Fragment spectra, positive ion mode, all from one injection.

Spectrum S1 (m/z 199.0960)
95.049 <1000> (C6H7O+)
140.047 <960> (C7H8O3+•)
139.076 <711> (C8H11O2+ loss of C2H4O2)
123.044 <710> (C7H7O2+ loss of C3H8O2)
135.081 <471> (C9H11O+ loss of CH2O2 + H2O)
99.044 <426> (C5H7O2+)
163.076 <369> (C10H11O2+ loss of 2 H2O)
71.050 <328> (C4H7O+)
181.086 <325> (C10H13O3+ loss of H2O)
199.095 <317> (precursor)
155.070 <261> (C8H11O3+ loss of C2H4O)
93.070 <257> (C7H9+)
109.065 <256> (C7H9O+ loss of C3H6O3)
111.081 <248> (C7H11O+ loss of C3H4O3)
153.092 <247> (C9H13O2+ loss of CH2O2)
121.065 <183> (C8H9O+ loss of C2H6O3)
99.081 <176> (C6H11O+)
107.086 <143> (C8H11+ loss of C2H4O4)
97.065 <138> (C6H9O+)
111.044 <138> (C6H7O2+ loss of C4H8O2)
141.055 <120> (C7H9O3+ loss of C3H6O)
149.024 <101>
127.076 <96> (C7H11O2+ loss of C3H4O2)
181.049 <87>
125.060 <65> (C7H9O2+ loss of C3H6O2)
79.054 <64> (C6H7+)
67.055 <63> (C5H7+)
83.049 <60> (C5H7O+)
Annotation: Tentative composition C10H15O4+. This scan alone may not settle the call. (p = 0.70). Elutes at 0.7 min.

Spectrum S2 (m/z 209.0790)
209.079 <1000> (precursor)
191.034 <381>
109.065 <237> (C7H9O+)
151.076 <228> (C9H11O2+ loss of H3NaO2)
163.040 <204>
149.097 <190>
123.081 <189>
107.085 <150> (C8H11+)
93.070 <128> (C7H9+)
177.055 <127>
151.039 <115>
191.107 <103>
95.049 <103> (C6H7O+)
149.060 <96> (C9H9O2+ loss of H5NaO2)
135.081 <90> (C9H11O+ loss of H3NaO3)
151.112 <86>
163.076 <85>
163.096 <83>
109.101 <82>
99.044 <79> (C5H7O2+)
163.111 <79>
131.086 <77>
55.018 <73> (C3H3O+)
105.070 <72> (C8H9+)
91.055 <70> (C7H7+)
127.076 <63> (C7H11O2+ loss of C2H3NaO2)
71.050 <59> (C4H7O+)
83.050 <58> (C5H7O+)
Annotation: Likely formula C9H14O4 ([M+Na]+, ion C9H14NaO4+). This ion alone may not settle the call. (p = 0.78). Elutes at 0.7 min.

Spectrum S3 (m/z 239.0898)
89.060 <1000> (C4H9O2+)
133.086 <383> (C6H13O3+)
239.088 <111> (precursor)
177.112 <37>
151.097 <24>
107.070 <19>
87.044 <18>
99.044 <17>
195.123 <17>
179.071 <17>
111.081 <16>
175.075 <12>
221.080 <11>
123.081 <10>
163.076 <10>
193.087 <10>
Annotation: Likely formula C10H16O5 ([M+Na]+, ion C10H16NaO5+). This scan alone may not settle the call. (p = 0.82). Elutes at 0.8 min.

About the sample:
Source: Homo sapiens
MS platform: Q Exactive
Study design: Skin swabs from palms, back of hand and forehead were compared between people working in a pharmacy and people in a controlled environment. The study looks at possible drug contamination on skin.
Material: skin swab
Study: Pharm vs Control Skin study
Repository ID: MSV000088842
